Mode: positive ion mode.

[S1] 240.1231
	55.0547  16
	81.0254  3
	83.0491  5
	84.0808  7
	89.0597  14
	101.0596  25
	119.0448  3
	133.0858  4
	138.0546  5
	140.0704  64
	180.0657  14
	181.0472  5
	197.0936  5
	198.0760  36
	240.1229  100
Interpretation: Ion formula C12H18NO4+; adduct and structure open. A better scan would help confirm this. Observed at 63 s.
Peaks: 55.0547 = C4H7+ | 83.0491 = C5H7O+ | 84.0808 = C5H10N+ | 89.0597 = C4H9O2+ | 101.0596 = C5H9O2+ | 133.0858 = C6H13O3+ | 138.0546 = C7H8NO2+ | 140.0704 = C7H10NO2+ | 180.0657 = C9H10NO3+ | 198.0760 = C9H12NO4+ | 240.1229 = precursor

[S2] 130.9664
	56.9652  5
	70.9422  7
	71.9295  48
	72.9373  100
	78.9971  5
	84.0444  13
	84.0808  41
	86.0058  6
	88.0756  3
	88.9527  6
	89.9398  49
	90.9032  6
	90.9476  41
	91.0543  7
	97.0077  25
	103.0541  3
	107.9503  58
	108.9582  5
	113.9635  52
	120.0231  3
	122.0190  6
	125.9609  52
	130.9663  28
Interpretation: Reads as inorganic or metal-containing ion. Observed at 64 s.

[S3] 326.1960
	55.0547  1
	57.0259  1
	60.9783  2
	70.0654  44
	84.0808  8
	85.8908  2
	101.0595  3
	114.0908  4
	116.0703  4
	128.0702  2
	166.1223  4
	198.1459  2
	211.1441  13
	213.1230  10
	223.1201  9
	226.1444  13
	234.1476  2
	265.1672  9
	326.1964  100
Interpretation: Ranked ion formulas (unconfirmed): C17H28NO5+ (69% of fragment height). Assuming C17H28NO5+: main product ions: 226.1444 C12H20NO3+, 166.1223 C10H16NO+, 128.0702 C6H10NO2+, 116.0703 C5H10NO2+, 114.0908 C6H12NO+, 101.0595 C5H9O2+, 84.0808 C5H10N+, 70.0654 C4H8N+. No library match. Observed at 65 s.

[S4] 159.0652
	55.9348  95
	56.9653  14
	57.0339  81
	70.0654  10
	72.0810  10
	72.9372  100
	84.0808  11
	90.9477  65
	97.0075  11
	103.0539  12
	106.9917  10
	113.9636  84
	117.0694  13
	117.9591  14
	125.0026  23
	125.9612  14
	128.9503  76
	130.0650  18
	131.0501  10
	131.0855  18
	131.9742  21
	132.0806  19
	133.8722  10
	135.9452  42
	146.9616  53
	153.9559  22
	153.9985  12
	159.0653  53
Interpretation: Low-mass fragments fit 57.0339 C3H5O+. No confident formula. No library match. Observed at 65 s.

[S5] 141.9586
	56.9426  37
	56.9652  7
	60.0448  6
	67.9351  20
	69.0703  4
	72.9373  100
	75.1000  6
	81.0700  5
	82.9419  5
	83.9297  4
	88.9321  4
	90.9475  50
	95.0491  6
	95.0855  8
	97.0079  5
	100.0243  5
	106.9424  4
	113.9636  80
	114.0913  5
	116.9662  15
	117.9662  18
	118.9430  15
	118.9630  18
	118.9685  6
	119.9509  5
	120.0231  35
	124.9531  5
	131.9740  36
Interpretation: Reads as inorganic or metal-containing ion. Observed at 65 s.

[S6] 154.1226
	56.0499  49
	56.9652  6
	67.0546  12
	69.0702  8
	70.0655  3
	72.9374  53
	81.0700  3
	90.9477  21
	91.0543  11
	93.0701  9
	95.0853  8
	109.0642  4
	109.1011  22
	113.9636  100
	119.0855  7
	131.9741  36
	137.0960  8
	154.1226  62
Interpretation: Ion formula C9H16NO+; adduct and structure open. Much of the strong signal is not assigned to this ion. Observed at 66 s.

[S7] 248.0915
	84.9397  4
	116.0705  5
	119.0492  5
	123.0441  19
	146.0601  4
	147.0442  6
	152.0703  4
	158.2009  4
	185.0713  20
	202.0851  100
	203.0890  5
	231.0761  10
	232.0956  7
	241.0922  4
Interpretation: Ion formula probably C13H14NO4+. Another ion of the same compound would help confirm this. Observed at 67 s.

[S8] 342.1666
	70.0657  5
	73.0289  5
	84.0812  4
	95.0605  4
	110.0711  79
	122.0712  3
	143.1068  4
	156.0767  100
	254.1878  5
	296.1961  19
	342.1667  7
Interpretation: Ion formula probably C15H24N3O6+. A better scan would help confirm this. Observed at 67 s.
Peaks: 70.0657 = C4H8N+ | 73.0289 = C3H5O2+ | 110.0711 = C5H8N3+ | 156.0767 = C6H10N3O2+ | 342.1667 = precursor

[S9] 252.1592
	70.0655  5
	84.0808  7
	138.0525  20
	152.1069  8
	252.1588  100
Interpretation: Ion formula probably C14H22NO3+. A better scan would help confirm this. Observed at 68 s.
Peaks: 70.0655 = C4H8N+ | 84.0808 = C5H10N+ | 152.1069 = C9H14NO+ | 252.1588 = precursor

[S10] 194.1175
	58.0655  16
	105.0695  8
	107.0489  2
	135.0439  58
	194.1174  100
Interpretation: [M]+ of C11H16NO2; a weak lead is (4-carboxyphenyl)methyl-trimethylazanium, C[N+](C)(C)Cc1ccc(C(=O)O)cc1 or something close to it. Observed at 68 s.
Peaks: 58.0655 = C3H8N+ | 105.0695 = C8H9+ | 135.0439 = C8H7O2+ | 194.1174 = precursor
Chance of each structure for C11H16NO2 [M]+: 0.49 (4-carboxyphenyl)methyl-trimethylazanium, C[N+](C)(C)Cc1ccc(C(=O)O)cc1 | 0.06 (3-carboxyphenyl)methyl-trimethylazanium, C[N+](C)(C)Cc1cccc(C(=O)O)c1 | 0.45 something else

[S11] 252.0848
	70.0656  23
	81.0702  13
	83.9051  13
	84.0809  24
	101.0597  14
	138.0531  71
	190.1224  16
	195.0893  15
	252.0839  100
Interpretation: Ion formula probably C10H15NNaO5+. Another ion of the same compound would help confirm this. Observed at 68 s.
Peaks: 70.0656 = C4H8N+ | 81.0702 = C6H9+ | 84.0809 = C5H10N+ | 101.0597 = C5H9O2+ | 138.0531 = C5H9NNaO2+ | 195.0893 = C10H13NO3+• | 252.0839 = precursor

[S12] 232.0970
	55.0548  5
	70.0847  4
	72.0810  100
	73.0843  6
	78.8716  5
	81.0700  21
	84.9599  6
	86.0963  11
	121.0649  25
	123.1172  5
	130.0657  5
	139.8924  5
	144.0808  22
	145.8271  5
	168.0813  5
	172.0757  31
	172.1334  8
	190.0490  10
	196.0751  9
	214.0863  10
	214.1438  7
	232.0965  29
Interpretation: Ion formula C13H14NO3+; adduct and structure open. Observed at 68 s.

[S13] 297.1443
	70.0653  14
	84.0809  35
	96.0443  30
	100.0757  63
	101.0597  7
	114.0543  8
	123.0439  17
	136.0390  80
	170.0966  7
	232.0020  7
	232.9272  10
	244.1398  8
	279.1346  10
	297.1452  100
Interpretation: Ion formula probably C14H21N2O5+. A better scan would help confirm this. Observed at 69 s.
Peaks: 70.0653 = C4H8N+ | 84.0809 = C5H10N+ | 96.0443 = C5H6NO+ | 100.0757 = C5H10NO+ | 101.0597 = C5H9O2+ | 114.0543 = C5H8NO2+ | 123.0439 = C7H7O2+ | 136.0390 = C7H6NO2+ | 170.0966 = C12H12N+ | 279.1346 = C14H19N2O4+ | 297.1452 = precursor

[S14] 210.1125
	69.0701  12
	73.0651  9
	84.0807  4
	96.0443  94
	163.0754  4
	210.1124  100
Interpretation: Ion formula probably C11H16NO3+. Observed at 70 s.
Peaks: 69.0701 = C5H9+ | 73.0651 = C4H9O+ | 84.0807 = C5H10N+ | 96.0443 = C5H6NO+ | 163.0754 = C10H11O2+ | 210.1124 = precursor
Chance of each structure for C11H15NO3 [M+H]+: 0.11 6-(4-oxo-1-pyridinyl)hexanoic acid, O=C(O)CCCCCn1ccc(=O)cc1 | 0.05 6-pyridin-3-yloxyhexanoic acid, O=C(O)CCCCCOc1cccnc1 | 0.84 something else

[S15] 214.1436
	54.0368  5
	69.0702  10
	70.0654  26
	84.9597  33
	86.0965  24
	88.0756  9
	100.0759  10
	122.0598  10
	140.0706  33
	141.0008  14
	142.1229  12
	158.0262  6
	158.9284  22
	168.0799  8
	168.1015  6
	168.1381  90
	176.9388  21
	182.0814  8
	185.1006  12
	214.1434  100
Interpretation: Likely formula C11H19NO3 ([M+H]+, ion C11H20NO3+). Likely class: Carboxylic acids and derivatives. Observed at 71 s.
Peaks: 69.0702 = C5H9+ | 70.0654 = C4H8N+ | 86.0965 = C5H12N+ | 88.0756 = C4H10NO+ | 100.0759 = C5H10NO+ | 140.0706 = C7H10NO2+ | 142.1229 = C8H16NO+ | 168.1015 = C9H14NO2+ | 168.1381 = C10H18NO+ | 214.1434 = precursor

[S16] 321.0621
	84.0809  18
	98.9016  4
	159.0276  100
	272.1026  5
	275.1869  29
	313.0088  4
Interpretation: [M+Na]+ of C11H14N4O4S; best candidate, uncertain: 5'-Methylthioinosine, CSCC1OC(n2cnc3c(=O)[nH]cnc32)C(O)C1O. Observed at 72 s.
Peaks: 84.0809 = C5H10N+ | 159.0276 = C5H4N4NaO+
Chance of each structure for C11H14N4O4S [M+Na]+: 0.53 5'-Methylthioinosine, CSCC1OC(n2cnc3c(=O)[nH]cnc32)C(O)C1O | 0.05 CC1(n2cnc3c(=O)[nH]cnc32)OC(CO)C(O)C1S | 0.04 CSC1OC(Cn2cnc3c(=O)[nH]cnc32)C(O)C1O | 0.38 something else

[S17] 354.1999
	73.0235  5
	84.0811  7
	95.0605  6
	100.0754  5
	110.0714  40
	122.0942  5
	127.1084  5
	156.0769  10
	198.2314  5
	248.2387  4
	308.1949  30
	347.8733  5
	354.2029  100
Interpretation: Mass differences fit CH2O2 to 308.1949. Low-mass fragments fit 156.0769 C6H10N3O2+, 110.0714 C5H8N3+, 100.0754 C5H10NO+, 95.0605 C5H7N2+, 84.0811 C5H10N+. Often a marker: 110.0714 (histidine immonium), 84.0811 (lysine or pipecolate immonium); isomers are possible. Ranked ion formulas (unconfirmed): C15H29N3NaO5+ (69% of fragment height). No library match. Observed at 73 s.

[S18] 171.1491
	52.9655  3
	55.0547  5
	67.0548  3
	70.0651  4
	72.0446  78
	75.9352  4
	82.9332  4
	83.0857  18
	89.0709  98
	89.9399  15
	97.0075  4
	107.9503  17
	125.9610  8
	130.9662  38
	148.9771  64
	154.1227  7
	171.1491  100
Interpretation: [M+H]+ of C9H18N2O; best candidate, uncertain: 3-Cyclohexyl-1,1-dimethylurea, CN(C)C(=O)NC1CCCCC1. Observed at 75 s.
Peaks: 55.0547 = C4H7+ | 70.0651 = C4H8N+ | 72.0446 = C3H6NO+ | 83.0857 = C6H11+ | 89.0709 = C3H9N2O+ | 154.1227 = C9H16NO+ | 171.1491 = precursor
Chance of each structure for C9H18N2O [M+H]+: 0.59 3-Cyclohexyl-1,1-dimethylurea, CN(C)C(=O)NC1CCCCC1 | 0.41 something else

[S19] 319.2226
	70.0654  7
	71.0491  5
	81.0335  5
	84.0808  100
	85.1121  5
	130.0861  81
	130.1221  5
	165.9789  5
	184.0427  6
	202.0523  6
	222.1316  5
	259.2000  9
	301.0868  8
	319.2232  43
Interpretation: Likely formula C15H30N2O5 ([M+H]+, ion C15H31N2O5+). Likely class: Carboxylic acids and derivatives. Observed at 75 s.
Peaks: 70.0654 = C4H8N+ | 71.0491 = C4H7O+ | 81.0335 = C5H5O+ | 84.0808 = C5H10N+ | 130.0861 = C6H12NO2+ | 130.1221 = C7H16NO+ | 319.2232 = precursor
Chance of each structure for C15H30N2O5 [M+H]+: 0.35 Pegvaliase, COCCOCCCCCC(=O)NCCCCC(N)C(=O)O | 0.65 something else

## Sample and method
Organism: Mus musculus
Instrument: Q Exactive
Material: stool
Treatment: MV
Strain: C57BL/6N
Sleep: sleep deprivation
Method: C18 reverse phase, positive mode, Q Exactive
Extract: methanol-water (1:1)
Time: pre sleep deprivation
Latitude and longitude as deposited: 42.06 N, 87.67 W
Project: ONR Primary - Stool
Repository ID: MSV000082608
